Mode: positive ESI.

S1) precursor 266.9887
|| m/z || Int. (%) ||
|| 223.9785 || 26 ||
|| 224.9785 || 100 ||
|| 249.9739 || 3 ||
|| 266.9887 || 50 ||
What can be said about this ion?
Likely inorganic or metal-containing ion. Observed at 5398 s.

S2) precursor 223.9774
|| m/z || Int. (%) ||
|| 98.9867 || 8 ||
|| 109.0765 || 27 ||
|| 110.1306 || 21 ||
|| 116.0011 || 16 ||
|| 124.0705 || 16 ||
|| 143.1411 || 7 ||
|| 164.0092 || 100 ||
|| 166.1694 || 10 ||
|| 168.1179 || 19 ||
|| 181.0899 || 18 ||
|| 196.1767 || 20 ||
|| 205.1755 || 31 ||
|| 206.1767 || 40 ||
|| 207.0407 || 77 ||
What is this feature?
Likely inorganic or metal-containing ion. A better scan would help confirm this. Observed at 5379 s.

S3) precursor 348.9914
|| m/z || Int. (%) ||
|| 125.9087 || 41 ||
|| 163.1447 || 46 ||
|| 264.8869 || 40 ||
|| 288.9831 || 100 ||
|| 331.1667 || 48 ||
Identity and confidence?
Likely inorganic or metal-containing ion. Observed at 5382 s.

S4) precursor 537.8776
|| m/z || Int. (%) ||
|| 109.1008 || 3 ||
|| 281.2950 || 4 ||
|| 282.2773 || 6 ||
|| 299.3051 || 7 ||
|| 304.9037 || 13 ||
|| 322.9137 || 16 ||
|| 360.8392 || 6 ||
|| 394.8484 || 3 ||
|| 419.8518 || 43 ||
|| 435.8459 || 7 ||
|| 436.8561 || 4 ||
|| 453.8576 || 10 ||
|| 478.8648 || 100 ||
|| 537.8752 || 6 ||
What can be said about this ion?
Likely inorganic or metal-containing ion. Observed at 5385 s.

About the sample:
Sample origin: Papio anubis
MS platform: LTQ Orbitrap Velos (Thermo Scientific)
Material: fetal cardiac tissue
Title: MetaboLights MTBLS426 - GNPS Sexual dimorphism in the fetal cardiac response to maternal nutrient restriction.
